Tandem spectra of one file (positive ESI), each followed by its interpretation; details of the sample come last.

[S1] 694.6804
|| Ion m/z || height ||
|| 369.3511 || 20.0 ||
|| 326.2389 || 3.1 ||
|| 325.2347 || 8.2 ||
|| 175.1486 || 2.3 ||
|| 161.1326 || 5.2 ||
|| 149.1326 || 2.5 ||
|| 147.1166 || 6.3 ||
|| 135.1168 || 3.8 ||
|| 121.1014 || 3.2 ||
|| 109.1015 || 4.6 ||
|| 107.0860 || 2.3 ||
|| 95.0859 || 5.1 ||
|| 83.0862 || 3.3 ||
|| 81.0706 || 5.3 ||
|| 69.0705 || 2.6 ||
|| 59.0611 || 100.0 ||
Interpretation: Low-mass fragments fit 161.1326 C12H17+, 147.1166 C11H15+, 95.0859 C7H11+, 81.0706 C6H9+, 59.0611 C2H7N2+. Formula candidates: C43H88N3O3+ (score 0.30, explains 87%). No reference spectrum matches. Retention time: 11.7 min.

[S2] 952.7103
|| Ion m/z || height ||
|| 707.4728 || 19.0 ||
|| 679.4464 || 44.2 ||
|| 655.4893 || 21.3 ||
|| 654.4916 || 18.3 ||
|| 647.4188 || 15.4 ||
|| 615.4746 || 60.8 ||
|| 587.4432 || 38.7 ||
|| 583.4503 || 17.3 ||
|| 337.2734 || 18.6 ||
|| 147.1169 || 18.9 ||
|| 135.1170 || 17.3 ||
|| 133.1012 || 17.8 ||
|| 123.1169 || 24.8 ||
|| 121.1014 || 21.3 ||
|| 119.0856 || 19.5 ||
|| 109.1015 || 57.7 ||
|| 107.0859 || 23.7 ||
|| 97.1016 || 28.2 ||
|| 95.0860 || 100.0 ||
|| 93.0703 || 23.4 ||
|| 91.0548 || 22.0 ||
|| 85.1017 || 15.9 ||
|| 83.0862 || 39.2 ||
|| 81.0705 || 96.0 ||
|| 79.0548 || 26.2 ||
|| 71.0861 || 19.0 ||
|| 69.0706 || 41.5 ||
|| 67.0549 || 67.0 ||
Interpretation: Low-mass fragments fit 147.1169 C11H15+, 135.1170 C10H15+, 133.1012 C10H13+, 123.1169 C9H15+, 121.1014 C9H13+, 119.0856 C9H11+, 109.1015 C8H13+, 107.0859 C8H11+, 97.1016 C7H13+, 95.0860 C7H11+, 93.0703 C7H9+, 91.0548 C7H7+, 85.1017 C6H13+, 83.0862 C6H11+, 81.0705 C6H9+, 79.0548 C6H7+, 71.0861 C5H11+, 69.0706 C5H9+, 67.0549 C5H7+. Often a marker: 91.0548 (benzyl or tropylium); isomers are possible. No formula scored well. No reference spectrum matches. Retention time: 11.7 min.

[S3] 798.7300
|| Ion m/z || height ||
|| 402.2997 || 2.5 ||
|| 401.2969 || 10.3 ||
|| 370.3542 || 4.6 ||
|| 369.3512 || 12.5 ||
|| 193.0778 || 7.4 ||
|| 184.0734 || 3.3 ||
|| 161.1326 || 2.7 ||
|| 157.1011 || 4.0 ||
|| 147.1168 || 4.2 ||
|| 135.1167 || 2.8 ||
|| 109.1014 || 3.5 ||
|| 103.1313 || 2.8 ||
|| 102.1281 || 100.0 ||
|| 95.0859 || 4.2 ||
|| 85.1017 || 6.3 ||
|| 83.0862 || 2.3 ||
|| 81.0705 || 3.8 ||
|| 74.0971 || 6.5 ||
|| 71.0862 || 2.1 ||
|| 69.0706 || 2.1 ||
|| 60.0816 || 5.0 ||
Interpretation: Low-mass fragments fit 102.1281 C6H16N+, 85.1017 C6H13+, 74.0971 C4H12N+, 60.0816 C3H10N+. No formula scored well. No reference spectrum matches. Retention time: 11.8 min.

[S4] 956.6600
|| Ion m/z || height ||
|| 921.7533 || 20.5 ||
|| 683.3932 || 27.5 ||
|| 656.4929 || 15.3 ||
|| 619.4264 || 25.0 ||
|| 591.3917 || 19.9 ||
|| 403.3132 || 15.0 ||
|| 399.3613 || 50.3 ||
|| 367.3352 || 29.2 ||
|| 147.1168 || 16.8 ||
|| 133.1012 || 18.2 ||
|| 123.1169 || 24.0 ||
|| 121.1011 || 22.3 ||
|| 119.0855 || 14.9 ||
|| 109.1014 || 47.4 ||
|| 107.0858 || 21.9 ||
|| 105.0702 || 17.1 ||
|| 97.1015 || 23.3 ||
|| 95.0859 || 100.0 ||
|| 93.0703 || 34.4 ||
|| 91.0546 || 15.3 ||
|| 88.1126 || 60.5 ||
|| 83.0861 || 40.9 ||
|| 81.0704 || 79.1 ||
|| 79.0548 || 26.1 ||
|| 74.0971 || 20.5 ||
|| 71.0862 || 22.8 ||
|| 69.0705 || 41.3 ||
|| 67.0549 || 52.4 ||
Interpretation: Low-mass fragments fit 147.1168 C11H15+, 133.1012 C10H13+, 123.1169 C9H15+, 121.1011 C9H13+, 119.0855 C9H11+, 109.1014 C8H13+, 107.0858 C8H11+, 105.0702 C8H9+, 97.1015 C7H13+, 95.0859 C7H11+, 93.0703 C7H9+, 91.0546 C7H7+, 88.1126 C5H14N+, 83.0861 C6H11+, 81.0704 C6H9+, 79.0548 C6H7+, 74.0971 C4H12N+, 71.0862 C5H11+, 69.0705 C5H9+, 67.0549 C5H7+. Often a marker: 91.0546 (benzyl or tropylium); isomers are possible. No formula scored well. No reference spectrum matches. Retention time: 12.0 min.

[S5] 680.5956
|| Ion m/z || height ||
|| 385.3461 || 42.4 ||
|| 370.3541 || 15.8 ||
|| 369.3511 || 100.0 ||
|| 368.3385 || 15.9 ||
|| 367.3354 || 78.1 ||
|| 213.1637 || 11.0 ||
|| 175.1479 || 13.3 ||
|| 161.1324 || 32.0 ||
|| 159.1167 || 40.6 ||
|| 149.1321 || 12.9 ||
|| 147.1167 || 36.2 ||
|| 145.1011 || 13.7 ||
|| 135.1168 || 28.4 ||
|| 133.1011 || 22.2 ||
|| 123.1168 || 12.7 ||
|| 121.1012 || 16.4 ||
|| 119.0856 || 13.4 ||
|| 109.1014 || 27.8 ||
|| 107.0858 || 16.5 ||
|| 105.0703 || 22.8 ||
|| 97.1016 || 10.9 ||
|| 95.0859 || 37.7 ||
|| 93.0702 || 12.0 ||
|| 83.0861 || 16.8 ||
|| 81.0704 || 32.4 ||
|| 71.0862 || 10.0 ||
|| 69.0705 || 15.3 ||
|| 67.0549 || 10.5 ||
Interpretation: Tentatively the lipid CE 18:3;O (C45H74O3, [M+NH4]+). Estimated probability 0.55. Retention time: 12.0 min.
Peak assignments: 385.3461 C27H45O+; 369.3511 C27H45+; 367.3354 C27H43+; 213.1637 C16H21+; 175.1479 C13H19+; 161.1324 C12H17+; 159.1167 C12H15+; 149.1321 C11H17+; 147.1167 C11H15+; 145.1011 C11H13+; 135.1168 C10H15+; 133.1011 C10H13+; 123.1168 C9H15+; 121.1012 C9H13+; 119.0856 C9H11+; 109.1014 C8H13+; 107.0858 C8H11+; 105.0703 C8H9+; 97.1016 C7H13+; 95.0859 C7H11+; 93.0702 C7H9+; 83.0861 C6H11+; 81.0704 C6H9+; 71.0862 C5H11+; 69.0705 C5H9+; 67.0549 C5H7+

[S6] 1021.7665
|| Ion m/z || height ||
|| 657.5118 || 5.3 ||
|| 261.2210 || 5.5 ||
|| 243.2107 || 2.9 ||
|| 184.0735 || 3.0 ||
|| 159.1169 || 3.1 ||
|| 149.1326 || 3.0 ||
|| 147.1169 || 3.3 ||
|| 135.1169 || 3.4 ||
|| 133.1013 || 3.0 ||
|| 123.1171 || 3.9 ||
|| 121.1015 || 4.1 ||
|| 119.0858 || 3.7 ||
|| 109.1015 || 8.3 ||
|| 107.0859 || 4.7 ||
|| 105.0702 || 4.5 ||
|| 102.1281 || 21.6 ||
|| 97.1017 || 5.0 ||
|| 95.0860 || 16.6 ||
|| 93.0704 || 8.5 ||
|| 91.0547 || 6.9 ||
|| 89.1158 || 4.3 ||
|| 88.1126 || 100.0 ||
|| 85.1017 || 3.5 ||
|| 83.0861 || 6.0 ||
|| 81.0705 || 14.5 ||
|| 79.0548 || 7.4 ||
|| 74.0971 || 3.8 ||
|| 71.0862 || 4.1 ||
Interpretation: Low-mass fragments fit 109.1015 C8H13+, 102.1281 C6H16N+, 97.1017 C7H13+, 95.0860 C7H11+, 93.0704 C7H9+, 91.0547 C7H7+, 88.1126 C5H14N+, 83.0861 C6H11+, 81.0705 C6H9+, 79.0548 C6H7+. No formula scored well. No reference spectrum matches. Retention time: 12.0 min.

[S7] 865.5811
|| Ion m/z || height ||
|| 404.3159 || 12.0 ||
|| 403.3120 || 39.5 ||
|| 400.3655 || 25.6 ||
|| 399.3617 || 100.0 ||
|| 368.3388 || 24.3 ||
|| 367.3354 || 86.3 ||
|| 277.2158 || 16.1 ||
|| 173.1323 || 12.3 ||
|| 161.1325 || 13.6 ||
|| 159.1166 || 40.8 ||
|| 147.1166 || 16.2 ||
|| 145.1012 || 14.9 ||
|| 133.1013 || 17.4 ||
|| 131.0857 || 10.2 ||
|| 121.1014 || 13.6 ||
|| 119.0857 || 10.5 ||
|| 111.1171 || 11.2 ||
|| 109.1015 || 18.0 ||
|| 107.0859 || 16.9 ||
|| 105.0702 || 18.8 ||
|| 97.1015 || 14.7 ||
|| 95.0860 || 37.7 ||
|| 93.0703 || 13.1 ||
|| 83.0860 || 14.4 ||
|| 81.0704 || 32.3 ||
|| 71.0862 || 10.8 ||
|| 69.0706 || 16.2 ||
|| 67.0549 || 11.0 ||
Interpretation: Low-mass fragments fit 173.1323 C13H17+, 161.1325 C12H17+, 159.1166 C12H15+, 147.1166 C11H15+, 145.1012 C11H13+, 133.1013 C10H13+, 131.0857 C10H11+, 121.1014 C9H13+, 119.0857 C9H11+, 111.1171 C8H15+, 109.1015 C8H13+, 107.0859 C8H11+, 105.0702 C8H9+, 97.1015 C7H13+, 95.0860 C7H11+, 93.0703 C7H9+, 83.0860 C6H11+, 81.0704 C6H9+, 71.0862 C5H11+, 69.0706 C5H9+, 67.0549 C5H7+. No formula scored well. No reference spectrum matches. Retention time: 12.0 min.

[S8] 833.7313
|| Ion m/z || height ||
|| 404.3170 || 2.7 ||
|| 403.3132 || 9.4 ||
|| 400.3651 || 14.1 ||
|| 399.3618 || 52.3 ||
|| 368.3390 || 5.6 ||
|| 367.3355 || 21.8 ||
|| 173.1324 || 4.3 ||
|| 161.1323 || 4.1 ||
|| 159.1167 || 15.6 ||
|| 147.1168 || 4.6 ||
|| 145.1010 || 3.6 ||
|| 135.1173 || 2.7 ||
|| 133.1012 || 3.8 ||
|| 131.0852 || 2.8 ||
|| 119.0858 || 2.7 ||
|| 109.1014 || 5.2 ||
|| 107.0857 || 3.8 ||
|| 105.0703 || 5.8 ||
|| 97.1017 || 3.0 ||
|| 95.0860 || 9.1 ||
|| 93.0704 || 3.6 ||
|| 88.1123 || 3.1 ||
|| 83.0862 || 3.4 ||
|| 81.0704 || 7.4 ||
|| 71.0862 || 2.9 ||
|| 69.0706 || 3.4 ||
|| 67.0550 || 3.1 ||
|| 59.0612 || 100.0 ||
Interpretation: Low-mass fragments fit 159.1167 C12H15+, 109.1014 C8H13+, 105.0703 C8H9+, 95.0860 C7H11+, 81.0704 C6H9+, 59.0612 C2H7N2+. No formula scored well. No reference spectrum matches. Retention time: 12.5 min.

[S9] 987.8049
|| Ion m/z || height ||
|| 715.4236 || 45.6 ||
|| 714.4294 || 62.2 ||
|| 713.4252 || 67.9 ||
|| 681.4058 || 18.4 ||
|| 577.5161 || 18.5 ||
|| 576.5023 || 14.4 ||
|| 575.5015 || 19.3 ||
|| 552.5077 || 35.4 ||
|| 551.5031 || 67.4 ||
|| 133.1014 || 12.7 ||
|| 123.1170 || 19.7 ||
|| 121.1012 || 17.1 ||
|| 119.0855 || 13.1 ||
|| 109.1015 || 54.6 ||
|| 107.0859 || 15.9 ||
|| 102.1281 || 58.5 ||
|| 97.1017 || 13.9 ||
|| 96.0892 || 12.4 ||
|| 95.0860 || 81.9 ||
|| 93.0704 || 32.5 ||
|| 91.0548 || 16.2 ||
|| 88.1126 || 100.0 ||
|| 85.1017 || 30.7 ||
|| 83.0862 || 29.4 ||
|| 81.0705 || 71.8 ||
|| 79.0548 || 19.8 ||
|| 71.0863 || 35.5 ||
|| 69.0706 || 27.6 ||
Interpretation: Low-mass fragments fit 133.1014 C10H13+, 123.1170 C9H15+, 121.1012 C9H13+, 119.0855 C9H11+, 109.1015 C8H13+, 107.0859 C8H11+, 102.1281 C6H16N+, 97.1017 C7H13+, 95.0860 C7H11+, 93.0704 C7H9+, 91.0548 C7H7+, 88.1126 C5H14N+, 85.1017 C6H13+, 83.0862 C6H11+, 81.0705 C6H9+, 79.0548 C6H7+, 71.0863 C5H11+, 69.0706 C5H9+. Often a marker: 91.0548 (benzyl or tropylium); isomers are possible. No formula scored well. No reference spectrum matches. Retention time: 12.6 min.

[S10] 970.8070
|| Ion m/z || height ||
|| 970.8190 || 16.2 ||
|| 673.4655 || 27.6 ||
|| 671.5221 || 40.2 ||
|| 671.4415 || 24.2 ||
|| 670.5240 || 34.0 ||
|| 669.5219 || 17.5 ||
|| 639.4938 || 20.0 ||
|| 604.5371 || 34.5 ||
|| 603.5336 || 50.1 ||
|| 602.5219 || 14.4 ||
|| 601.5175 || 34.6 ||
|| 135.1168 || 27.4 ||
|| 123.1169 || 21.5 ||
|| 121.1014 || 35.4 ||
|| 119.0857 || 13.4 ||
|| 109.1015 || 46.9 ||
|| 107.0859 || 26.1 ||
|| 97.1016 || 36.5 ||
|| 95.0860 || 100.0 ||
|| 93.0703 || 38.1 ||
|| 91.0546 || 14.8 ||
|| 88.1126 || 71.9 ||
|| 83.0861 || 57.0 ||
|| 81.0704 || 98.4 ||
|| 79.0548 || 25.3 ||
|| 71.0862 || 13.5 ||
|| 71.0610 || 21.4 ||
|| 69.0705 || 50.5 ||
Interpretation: Low-mass fragments fit 135.1168 C10H15+, 123.1169 C9H15+, 121.1014 C9H13+, 119.0857 C9H11+, 109.1015 C8H13+, 107.0859 C8H11+, 97.1016 C7H13+, 95.0860 C7H11+, 93.0703 C7H9+, 91.0546 C7H7+, 88.1126 C5H14N+, 83.0861 C6H11+, 81.0704 C6H9+, 79.0548 C6H7+, 71.0862 C5H11+, 71.0610 C3H7N2+, 69.0705 C5H9+. No formula scored well. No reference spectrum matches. Retention time: 12.7 min.

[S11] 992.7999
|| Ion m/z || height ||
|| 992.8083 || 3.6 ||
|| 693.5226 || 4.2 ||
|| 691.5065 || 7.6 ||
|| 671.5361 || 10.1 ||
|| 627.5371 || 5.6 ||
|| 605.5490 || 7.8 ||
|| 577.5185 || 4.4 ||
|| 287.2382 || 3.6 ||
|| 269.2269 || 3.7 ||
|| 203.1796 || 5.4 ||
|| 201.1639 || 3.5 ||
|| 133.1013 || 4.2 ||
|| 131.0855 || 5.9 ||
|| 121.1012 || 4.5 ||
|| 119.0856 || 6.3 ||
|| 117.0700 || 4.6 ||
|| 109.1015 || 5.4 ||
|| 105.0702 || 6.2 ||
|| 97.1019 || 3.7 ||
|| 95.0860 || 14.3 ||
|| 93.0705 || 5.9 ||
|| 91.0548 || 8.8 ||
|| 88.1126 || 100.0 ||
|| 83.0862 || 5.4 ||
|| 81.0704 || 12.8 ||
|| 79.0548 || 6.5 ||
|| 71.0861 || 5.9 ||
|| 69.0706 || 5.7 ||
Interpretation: Low-mass fragments fit 131.0855 C10H11+, 119.0856 C9H11+, 109.1015 C8H13+, 105.0702 C8H9+, 95.0860 C7H11+, 93.0705 C7H9+, 91.0548 C7H7+, 88.1126 C5H14N+, 83.0862 C6H11+, 81.0704 C6H9+, 79.0548 C6H7+, 71.0861 C5H11+, 69.0706 C5H9+. No formula scored well. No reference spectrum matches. Retention time: 12.8 min.

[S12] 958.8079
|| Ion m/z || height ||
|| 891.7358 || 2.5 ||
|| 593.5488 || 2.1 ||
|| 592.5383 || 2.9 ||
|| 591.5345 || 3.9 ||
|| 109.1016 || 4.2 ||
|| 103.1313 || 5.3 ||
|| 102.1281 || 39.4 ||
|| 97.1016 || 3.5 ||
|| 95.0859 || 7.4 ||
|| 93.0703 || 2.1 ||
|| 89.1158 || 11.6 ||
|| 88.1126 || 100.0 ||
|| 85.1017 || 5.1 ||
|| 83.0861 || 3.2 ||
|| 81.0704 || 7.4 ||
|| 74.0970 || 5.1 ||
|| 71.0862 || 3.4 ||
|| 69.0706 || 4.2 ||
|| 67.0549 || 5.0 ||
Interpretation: Low-mass fragments fit 102.1281 C6H16N+, 95.0859 C7H11+, 88.1126 C5H14N+, 85.1017 C6H13+, 81.0704 C6H9+, 74.0970 C4H12N+, 67.0549 C5H7+. No formula scored well. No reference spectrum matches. Retention time: 12.9 min.

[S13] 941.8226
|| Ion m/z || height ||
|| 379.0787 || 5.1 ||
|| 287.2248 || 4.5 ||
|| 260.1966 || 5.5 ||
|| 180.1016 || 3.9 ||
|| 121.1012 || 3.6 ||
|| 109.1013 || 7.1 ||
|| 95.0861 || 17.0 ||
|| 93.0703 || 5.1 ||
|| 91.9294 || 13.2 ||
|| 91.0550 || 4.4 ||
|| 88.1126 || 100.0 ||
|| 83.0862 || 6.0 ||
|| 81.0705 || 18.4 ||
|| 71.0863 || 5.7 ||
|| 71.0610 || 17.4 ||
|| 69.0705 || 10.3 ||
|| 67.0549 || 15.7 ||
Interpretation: Ion formula probably C59H109N2O6+. This ion alone may not settle the call. Estimated probability 0.90. Retention time: 13.1 min.
Peak assignments: 109.1013 C8H13+; 95.0861 C7H11+; 93.0703 C7H9+; 91.0550 C7H7+; 88.1126 C5H14N+; 83.0862 C6H11+; 81.0705 C6H9+; 71.0863 C5H11+; 71.0610 C3H7N2+; 69.0705 C5H9+; 67.0549 C5H7+

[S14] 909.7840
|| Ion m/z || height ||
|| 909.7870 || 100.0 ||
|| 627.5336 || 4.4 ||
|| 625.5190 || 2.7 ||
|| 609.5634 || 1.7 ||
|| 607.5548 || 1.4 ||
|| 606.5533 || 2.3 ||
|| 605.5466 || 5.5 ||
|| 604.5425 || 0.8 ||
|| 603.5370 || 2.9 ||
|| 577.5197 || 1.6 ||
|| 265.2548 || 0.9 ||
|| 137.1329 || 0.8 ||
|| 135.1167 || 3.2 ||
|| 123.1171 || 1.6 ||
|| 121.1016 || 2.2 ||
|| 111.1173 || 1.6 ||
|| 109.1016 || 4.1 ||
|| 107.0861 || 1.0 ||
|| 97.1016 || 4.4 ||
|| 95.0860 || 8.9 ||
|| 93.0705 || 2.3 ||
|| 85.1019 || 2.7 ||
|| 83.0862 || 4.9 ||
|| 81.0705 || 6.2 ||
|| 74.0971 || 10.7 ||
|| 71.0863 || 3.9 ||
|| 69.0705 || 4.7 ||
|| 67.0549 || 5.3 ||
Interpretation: Composition C57H106NaO6+; not identified further. Estimated probability 0.91. Retention time: 13.5 min.
Peak assignments: 909.7870 C57H106NaO6+ (precursor); 625.5190 C39H70NaO4+; 605.5466 C37H74NaO4+; 265.2548 C18H33O+; 137.1329 C10H17+; 135.1167 C10H15+; 123.1171 C9H15+; 121.1016 C9H13+; 111.1173 C8H15+; 109.1016 C8H13+; 107.0861 C8H11+; 97.1016 C7H13+; 95.0860 C7H11+; 93.0705 C7H9+; 85.1019 C6H13+; 83.0862 C6H11+; 81.0705 C6H9+; 71.0863 C5H11+; 69.0705 C5H9+; 67.0549 C5H7+

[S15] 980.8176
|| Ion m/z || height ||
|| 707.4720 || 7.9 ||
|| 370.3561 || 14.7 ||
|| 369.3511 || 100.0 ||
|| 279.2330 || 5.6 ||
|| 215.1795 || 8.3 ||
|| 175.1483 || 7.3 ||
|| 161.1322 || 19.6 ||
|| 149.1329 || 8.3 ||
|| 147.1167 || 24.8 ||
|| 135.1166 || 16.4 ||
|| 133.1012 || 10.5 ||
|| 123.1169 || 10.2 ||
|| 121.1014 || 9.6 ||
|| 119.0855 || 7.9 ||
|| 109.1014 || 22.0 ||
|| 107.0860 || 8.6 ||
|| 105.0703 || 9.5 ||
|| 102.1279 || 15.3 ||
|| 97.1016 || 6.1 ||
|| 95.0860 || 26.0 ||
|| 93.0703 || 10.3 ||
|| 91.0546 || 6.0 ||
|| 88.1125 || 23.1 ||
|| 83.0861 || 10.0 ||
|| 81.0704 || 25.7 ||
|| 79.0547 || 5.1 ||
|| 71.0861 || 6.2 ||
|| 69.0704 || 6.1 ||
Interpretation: Low-mass fragments fit 161.1322 C12H17+, 149.1329 C11H17+, 147.1167 C11H15+, 135.1166 C10H15+, 133.1012 C10H13+, 123.1169 C9H15+, 121.1014 C9H13+, 119.0855 C9H11+, 109.1014 C8H13+, 107.0860 C8H11+, 105.0703 C8H9+, 102.1279 C6H16N+, 97.1016 C7H13+, 95.0860 C7H11+, 93.0703 C7H9+, 91.0546 C7H7+, 88.1125 C5H14N+, 83.0861 C6H11+, 81.0704 C6H9+, 79.0547 C6H7+, 71.0861 C5H11+, 69.0704 C5H9+. No formula scored well. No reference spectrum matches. Retention time: 13.9 min.

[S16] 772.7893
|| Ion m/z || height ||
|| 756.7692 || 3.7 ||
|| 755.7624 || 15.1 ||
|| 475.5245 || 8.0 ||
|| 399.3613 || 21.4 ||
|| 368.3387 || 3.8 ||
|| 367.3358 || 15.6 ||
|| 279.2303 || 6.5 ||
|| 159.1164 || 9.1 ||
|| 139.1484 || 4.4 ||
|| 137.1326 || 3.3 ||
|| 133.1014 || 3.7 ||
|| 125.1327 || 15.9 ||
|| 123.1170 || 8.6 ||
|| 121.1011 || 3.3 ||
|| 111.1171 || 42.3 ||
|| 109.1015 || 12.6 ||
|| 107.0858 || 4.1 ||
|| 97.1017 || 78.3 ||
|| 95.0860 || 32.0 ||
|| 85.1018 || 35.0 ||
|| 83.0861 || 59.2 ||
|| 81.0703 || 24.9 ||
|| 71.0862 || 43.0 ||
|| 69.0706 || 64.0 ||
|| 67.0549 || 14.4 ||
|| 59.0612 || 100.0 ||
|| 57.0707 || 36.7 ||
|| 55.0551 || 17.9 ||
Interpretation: Low-mass fragments fit 125.1327 C9H17+, 123.1170 C9H15+, 111.1171 C8H15+, 109.1015 C8H13+, 97.1017 C7H13+, 95.0860 C7H11+, 85.1018 C6H13+, 83.0861 C6H11+, 81.0703 C6H9+, 71.0862 C5H11+, 69.0706 C5H9+, 67.0549 C5H7+, 59.0612 C2H7N2+, 57.0707 C4H9+, 55.0551 C4H7+. No formula scored well. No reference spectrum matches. Retention time: 14.3 min.

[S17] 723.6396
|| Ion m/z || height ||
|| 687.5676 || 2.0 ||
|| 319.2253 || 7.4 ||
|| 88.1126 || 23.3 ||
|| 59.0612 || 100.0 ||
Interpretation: Low-mass fragments fit 88.1126 C5H14N+, 59.0612 C2H7N2+. No formula scored well. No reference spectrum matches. Retention time: 15.0 min.

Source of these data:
Organism: Homo sapiens
Study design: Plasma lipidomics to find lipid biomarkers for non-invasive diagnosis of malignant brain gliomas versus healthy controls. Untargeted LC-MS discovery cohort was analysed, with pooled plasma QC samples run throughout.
Material: plasma
Extract: chloroform/methanol (2:1)
Study: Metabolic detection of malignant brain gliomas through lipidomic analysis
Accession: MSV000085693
